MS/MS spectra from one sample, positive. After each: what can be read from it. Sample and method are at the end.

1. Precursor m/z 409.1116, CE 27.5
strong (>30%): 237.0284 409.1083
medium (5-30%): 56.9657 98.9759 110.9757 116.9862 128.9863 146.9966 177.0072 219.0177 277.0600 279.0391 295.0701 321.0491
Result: Probably not a sample metabolite as such: calcium adduct ion, CaC11H26N2O10Na+.

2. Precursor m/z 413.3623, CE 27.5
strong (>30%): 55.0551 [C4H7+] 57.0708 [C4H9+] 69.0707 [C5H9+] 83.0862 [C6H11+] 413.3635 [C25H49O4+ precursor]
medium (5-30%): 57.0344 [C3H5O+] 67.0551 [C5H7+] 71.0863 [C5H11+] 81.0706 [C6H9+] 85.1018 [C6H13+] 95.0861 [C7H11+] 97.1018 [C7H13+] 321.3158 [C22H41O+ (C3H8O3 lost)] 395.3522 [C25H47O3+ (H2O lost)]
Result: Ion formula C25H49O4+; adduct and structure open.

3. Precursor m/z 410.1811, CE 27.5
strong (>30%): 123.0444 [C7H7O2+] 126.0917 [C7H12NO+] 248.1284 [C14H18NO3+]
medium (5-30%): 213.1486 [C12H21O3+]
weak (<5%): 69.0344 81.0706 85.0291 97.0292 124.0477 163.0391 249.1313
Result: C20H28NO8+; most likely C20H27NO8 as [M+H]+. No structure assigned.

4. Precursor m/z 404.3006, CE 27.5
strong (>30%): 67.0551 [C5H7+] 81.0706 [C6H9+] 93.0705 [C7H9+] 107.0859 [C8H11+] 269.1748
medium (5-30%): 55.0551 [C4H7+] 69.0706 [C5H9+] 79.0549 [C6H7+] 83.0499 [C5H7O+] 91.0549 [C7H7+] 95.0862 [C7H11+] 105.0703 [C8H9+] 121.1015 [C9H13+] 351.2533 [C21H35O4+ (2 H2O + NH3 lost)]
Result: C21H42NO6+; most likely C21H38O6 as [M+NH4]+. No structure assigned.

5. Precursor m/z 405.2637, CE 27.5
strong (>30%): 67.0551 [C5H7+] 81.0706 [C6H9+] 93.0704 [C7H9+] 95.0862 [C7H11+] 105.0704 [C8H9+] 107.0860 [C8H11+] 109.1017 [C8H13+] 119.0858 [C9H11+] 133.1015 [C10H13+] 145.1012 [C11H13+] 147.1171 [C11H15+] 159.1170 [C12H15+] 299.2010 [C20H27O2+] 317.2115 [C20H29O3+ (C4H8O2 lost)]
Result: C24H37O5+; most likely C24H36O5 as [M+H]+. No structure assigned.

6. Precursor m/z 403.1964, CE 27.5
strong (>30%): 69.0343 [C4H5O+] 81.0706 [C6H9+] 95.0860 [C7H11+] 127.0391 [C6H7O3+]
medium (5-30%): 69.0707 [C5H9+] 81.0342 [C5H5O+] 85.0290 [C4H5O2+] 93.0704 [C7H9+] 105.0704 [C8H9+] 107.0860 [C8H11+] 133.1013 [C10H13+] 137.1326 [C10H17+] 167.0705 [C9H11O3+] 231.0498 [C9H11O7+]
Result: C19H31O9+; most likely C19H30O9 as [M+H]+. No structure assigned.
Candidates for C19H30O9 [M+H]+, with the chance of each: C=CC(C)(CCC=C(C)C)OC1OC(COC(=O)CC(=O)O)C(O)C(O)C1O 44%; CC(C)=CCCC(C)=CCOC1OC(COC(=O)CC(=O)O)C(O)C(O)C1O 20%; other 36%

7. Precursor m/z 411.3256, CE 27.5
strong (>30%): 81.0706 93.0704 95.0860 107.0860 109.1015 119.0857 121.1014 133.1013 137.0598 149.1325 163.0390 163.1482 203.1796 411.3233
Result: Fragments with one fitting formula: 163.1482 C12H19+, 149.1325 C11H17+, 133.1013 C10H13+, 121.1014 C9H13+, 119.0857 C9H11+, 109.1015 C8H13+, 107.0860 C8H11+, 95.0860 C7H11+, 93.0704 C7H9+, 81.0706 C6H9+.

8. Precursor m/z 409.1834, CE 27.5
strong (>30%): 409.1837 [C19H30NaO8+ precursor]
medium (5-30%): 85.0290 [C4H5O2+] 133.1011 [C10H13+] 175.1482 [C13H19+]
weak (<5%): 69.0342 [C4H5O+] 81.0707 [C6H9+] 91.0547 [C7H7+] 95.0861 [C7H11+] 97.0288 [C5H5O2+] 98.9759 107.0860 [C8H11+] 119.0857 [C9H11+] 223.0644 367.1079
Result: Ion formula probably C19H30NaO8+. This spectrum alone may not be enough to confirm it.

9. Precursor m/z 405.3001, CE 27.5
strong (>30%): 55.0551 [C4H7+] 83.0498 [C5H7O+]
medium (5-30%): 69.0707 [C5H9+] 81.0706 [C6H9+] 93.0705 [C7H9+] 95.0860 [C7H11+] 105.0704 [C8H9+] 107.0860 [C8H11+] 109.1015 [C8H13+] 119.0859 [C9H11+] 121.1014 [C9H13+] 123.0808 [C8H11O+] 123.1169 [C9H15+] 405.3011 [C25H41O4+ precursor]
Result: C25H41O4+; most likely C25H40O4 as [M+H]+. No structure assigned.

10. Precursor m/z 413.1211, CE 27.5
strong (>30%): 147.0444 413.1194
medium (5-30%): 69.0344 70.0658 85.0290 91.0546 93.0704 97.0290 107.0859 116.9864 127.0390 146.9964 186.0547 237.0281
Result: Fragments with one fitting formula: 127.0390 C6H7O3+, 107.0859 C8H11+, 97.0290 C5H5O2+, 93.0704 C7H9+, 91.0546 C7H7+, 85.0290 C4H5O2+, 70.0658 C4H8N+. Possible markers: 91.0546 (benzyl or tropylium), 70.0658 (proline immonium).

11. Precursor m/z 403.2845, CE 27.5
strong (>30%): 151.0755 [C9H11O2+] 319.2268 [C20H31O3+ (C5H8O lost)] 403.2847 [C25H39O4+ precursor]
medium (5-30%): 57.0708 [C4H9+] 93.0704 [C7H9+] 95.0861 [C7H11+] 105.0704 [C8H9+] 107.0860 [C8H11+] 109.1016 [C8H13+] 119.0858 [C9H11+] 121.1014 [C9H13+] 133.1013 [C10H13+] 147.1169 [C11H15+] 301.2162 [C20H29O2+]
Result: C25H39O4+; most likely C25H38O4 as [M+H]+. No structure assigned.

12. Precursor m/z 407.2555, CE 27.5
strong (>30%): 113.0002 [CH6O4P+] 169.0261 [C4H10O5P+]
medium (5-30%): 57.0708 [C4H9+] 81.0704 [C6H9+] 95.0861 [C7H11+]
weak (<5%): 57.0343 [C3H5O+] 67.0549 [C5H7+] 69.0707 71.0863 [C5H11+] 83.0861 [C6H11+] 98.9847 109.1015 121.1009 155.0098
Result: C20H40O6P+; most likely C20H39O6P as [M+H]+. No structure assigned.
Candidates, with the chance of each: CCCCCCCCCCCCCCCC(=O)OCC1COP(=O)(OC)O1 as [M+H]+ (in silico) 16%; CCCCCCCCCCCCCCCC(=O)OCC(O)COP(=O)(O)OC as [M+H-H2O]+ 9%; other 75%

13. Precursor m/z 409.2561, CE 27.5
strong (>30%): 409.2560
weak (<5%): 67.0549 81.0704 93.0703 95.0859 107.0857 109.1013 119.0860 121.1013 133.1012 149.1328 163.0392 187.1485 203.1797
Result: Fragments with one fitting formula: 149.1328 C11H17+, 133.1012 C10H13+, 121.1013 C9H13+, 119.0860 C9H11+, 109.1013 C8H13+, 107.0857 C8H11+, 95.0859 C7H11+, 93.0703 C7H9+, 81.0704 C6H9+, 67.0549 C5H7+. Candidate ion formulas, none certain: C21H36F3O4+, score 0.20.

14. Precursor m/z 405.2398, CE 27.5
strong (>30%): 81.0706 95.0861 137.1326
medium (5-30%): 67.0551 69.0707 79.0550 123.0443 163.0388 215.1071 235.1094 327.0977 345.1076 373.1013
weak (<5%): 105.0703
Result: Fragments with one fitting formula: 137.1326 C10H17+, 123.0443 C7H7O2+, 95.0861 C7H11+, 81.0706 C6H9+, 79.0550 C6H7+, 69.0707 C5H9+. Candidate ion formulas, none certain: C20H38O6P+, score 0.29. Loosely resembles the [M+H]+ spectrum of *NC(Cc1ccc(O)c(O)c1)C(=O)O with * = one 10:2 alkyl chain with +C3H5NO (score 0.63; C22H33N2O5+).

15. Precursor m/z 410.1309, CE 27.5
strong (>30%): 230.0674 [C10H8N5O2+]
medium (5-30%): 248.0780 [C10H10N5O3+] 410.1306 [C16H20N5O8+ precursor]
weak (<5%): 85.0290 160.0621 174.0776 [C8H8N5+] 202.0724 231.0703
Result: C16H20N5O8+; most likely C16H19N5O8 as [M+H]+. No structure assigned.

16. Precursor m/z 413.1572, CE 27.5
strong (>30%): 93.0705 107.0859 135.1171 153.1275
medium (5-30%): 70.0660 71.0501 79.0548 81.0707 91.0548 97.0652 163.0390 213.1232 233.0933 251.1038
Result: Mass differences fit C6H10O5 to 251.1038, C6H12O6 to 233.0933. Fragments with one fitting formula: 153.1275 C10H17O+, 135.1171 C10H15+, 107.0859 C8H11+, 97.0652 C6H9O+, 93.0705 C7H9+, 91.0548 C7H7+, 79.0548 C6H7+.

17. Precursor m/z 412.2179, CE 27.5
strong (>30%): 69.0343 [C4H5O+] 85.0291 [C4H5O2+] 87.0447 [C4H7O2+] 97.0289 [C5H5O2+] 115.0393 [C5H7O3+] 133.0497 [C5H9O4+] 145.0496 [C6H9O4+]
medium (5-30%): 57.0344 [C3H5O+] 83.0862 [C6H11+] 95.0496 [C6H7O+] 127.0393 [C6H7O3+] 150.0761 [C5H12NO4+] 163.0603 [C6H11O5+] 263.1487 [C12H23O6+]
Result: Tentatively CC(C)=CCCOC1OC(COC2OCC(O)(CO)C2O)C(O)C(O)C1O or a related isomer (C17H30O10, [M+NH4]+). Class: Fatty Acyls.

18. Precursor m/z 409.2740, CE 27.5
strong (>30%): 81.0705 [C6H9+] 91.0548 [C7H7+] 93.0704 [C7H9+] 95.0497 [C6H7O+] 95.0860 [C7H11+] 105.0703 [C8H9+] 107.0859 [C8H11+] 119.0858 [C9H11+] 145.1013 [C11H13+] 147.1169 [C11H15+] 175.1119 [C12H15O+] 221.1536 [C14H21O2+] 409.2726 [C27H37O3+ precursor]
medium (5-30%): 165.0912 [C10H13O2+]
Result: C27H37O3+; most likely C27H36O3 as [M+H]+. No structure assigned.
Candidates for C27H36O3 [M+H]+, with the chance of each: Apo-10'-violaxanthal, CC(C=CC=O)=CC=CC=C(C)C=CC=C(C)C=CC12OC1(C)CC(O)CC2(C)C 23%; CC(C=CC=O)=CC=CC=C(C)C=CC=C(C)C1C=C2C(C)(C)CC(O)CC2(C)O1 (in silico) 5%; CC(=O)CCCC(C)(C)C(=O)C=CC(C)=CC=CC(C)=CC=CC=C(C)C=CC=O 3%; other 69%

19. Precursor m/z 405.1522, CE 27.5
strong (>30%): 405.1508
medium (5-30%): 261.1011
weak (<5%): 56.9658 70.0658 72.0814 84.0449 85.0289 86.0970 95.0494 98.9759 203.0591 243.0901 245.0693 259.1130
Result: Fragments with one fitting formula: 95.0494 C6H7O+, 86.0970 C5H12N+, 85.0289 C4H5O2+, 84.0449 C4H6NO+, 72.0814 C4H10N+, 70.0658 C4H8N+. Possible markers: 86.0970 (leucine or isoleucine immonium).

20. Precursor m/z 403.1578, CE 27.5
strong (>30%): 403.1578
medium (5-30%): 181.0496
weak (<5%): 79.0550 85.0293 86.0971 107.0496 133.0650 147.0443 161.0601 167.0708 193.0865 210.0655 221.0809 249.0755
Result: Fragments with one fitting formula: 107.0496 C7H7O+, 86.0971 C5H12N+, 79.0550 C6H7+. Possible markers: 86.0971 (leucine or isoleucine immonium).

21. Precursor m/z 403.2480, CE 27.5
strong (>30%): 67.0550 [C5H7+] 69.9233 81.0704 [C6H9+] 93.0703 [C7H9+] 95.0862 [C7H11+] 105.0704 [C8H9+] 107.0860 [C8H11+] 109.1017 [C8H13+] 119.0859 [C9H11+] 121.1015 [C9H13+] 133.1015 [C10H13+] 145.1013 [C11H13+] 299.2001 [C20H27O2+] 317.2108 [C20H29O3+ (C4H6O2 lost)]
Result: C24H35O5+; most likely C24H34O5 as [M+H]+. No structure assigned. Class: Prenol lipids.

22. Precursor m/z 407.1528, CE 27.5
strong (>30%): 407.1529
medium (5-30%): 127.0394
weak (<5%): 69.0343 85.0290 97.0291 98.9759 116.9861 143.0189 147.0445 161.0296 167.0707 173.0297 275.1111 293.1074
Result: Mass differences fit C5H8O4 to 275.1111. Fragments with one fitting formula: 127.0394 C6H7O3+, 97.0291 C5H5O2+, 85.0290 C4H5O2+.

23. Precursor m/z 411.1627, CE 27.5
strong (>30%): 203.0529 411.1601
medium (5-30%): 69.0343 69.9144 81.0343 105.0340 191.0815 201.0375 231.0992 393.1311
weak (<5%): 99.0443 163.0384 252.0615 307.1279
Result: Mass differences fit C6H12O6 to 231.0992. Fragments with one fitting formula: 99.0443 C5H7O2+, 81.0343 C5H5O+.

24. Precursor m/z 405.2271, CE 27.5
strong (>30%): 67.0551 [C5H7+] 81.0705 [C6H9+] 93.0704 [C7H9+] 95.0860 [C7H11+] 105.0703 [C8H9+] 107.0859 [C8H11+] 109.1015 [C8H13+] 111.0444 [C6H7O2+] 119.0857 [C9H11+] 121.1013 [C9H13+] 133.1013 [C10H13+] 147.1169 [C11H15+] 299.2007 [C20H27O2+] 317.2109 [C20H29O3+ (C3H4O3 lost)]
Result: C23H33O6+; most likely C23H32O6 as [M+H]+. No structure assigned.

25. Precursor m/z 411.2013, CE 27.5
strong (>30%): 83.0498 [C5H7O+] 163.0390 [C9H7O3+] 249.1486 [C15H21O3+]
medium (5-30%): 69.0343 [C4H5O+] 81.0342 [C5H5O+] 85.0291 [C4H5O2+] 97.0289 [C5H5O2+] 109.0288 [C6H5O2+] 123.0806 [C8H11O+] 127.0392 [C6H7O3+] 135.0442 [C8H7O2+] 145.0285 [C9H5O2+] 203.1431 [C14H19O+] 221.1537 [C14H21O2+]
Result: Ion formula probably C21H31O8+.

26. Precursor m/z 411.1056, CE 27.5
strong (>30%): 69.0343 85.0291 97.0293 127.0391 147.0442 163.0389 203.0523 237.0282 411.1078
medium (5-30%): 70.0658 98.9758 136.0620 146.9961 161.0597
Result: Fragments with one fitting formula: 136.0620 C5H6N5+, 127.0391 C6H7O3+, 97.0293 C5H5O2+, 85.0291 C4H5O2+, 70.0658 C4H8N+. Possible markers: 136.0620 (protonated adenine), 70.0658 (proline immonium).

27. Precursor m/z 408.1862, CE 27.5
strong (>30%): 85.0291 [C4H5O2+] 99.0445 [C5H7O2+] 103.0394 [C4H7O3+] 127.0392 [C6H7O3+] 145.0496 [C6H9O4+]
medium (5-30%): 69.0343 [C4H5O+] 81.0342 [C5H5O+] 86.0970 97.0289 [C5H5O2+] 102.0918 109.0288 [C6H5O2+] 120.0811 163.0601 [C6H11O5+] 271.0813
Result: C17H30NO10+; most likely C17H26O10 as [M+NH4]+. No structure assigned.

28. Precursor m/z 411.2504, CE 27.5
strong (>30%): 411.2506 [C19H40O7P+ precursor]
medium (5-30%): 57.0707 [C4H9+] 71.0864 [C5H11+] 81.0703 [C6H9+] 95.0863 [C7H11+] 98.9842 [H4O4P+] 155.0101 [C3H8O5P+] 313.2724 323.1986 [C15H32O5P+ (C4H8O2 lost)]
weak (<5%): 57.9845 69.0706 [C5H9+] 77.9955 216.1058 245.2107 [C14H29O3+]
Result: Likely the lipid LPA 16:0 (C19H39O7P, [M+H]+).

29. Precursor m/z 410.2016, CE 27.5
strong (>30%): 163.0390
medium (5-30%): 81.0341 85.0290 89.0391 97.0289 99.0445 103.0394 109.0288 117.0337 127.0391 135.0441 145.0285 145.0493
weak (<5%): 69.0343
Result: Fragments with one fitting formula: 127.0391 C6H7O3+, 109.0288 C6H5O2+, 103.0394 C4H7O3+, 99.0445 C5H7O2+, 97.0289 C5H5O2+, 89.0391 C7H5+, 85.0290 C4H5O2+, 81.0341 C5H5O+.

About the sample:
Source given for the study: Solidago canadensis
Mass spectrometer: Q Exactive
Study: Reference metabolome of Solidago canadensis, several tissues, redundant spectra removed
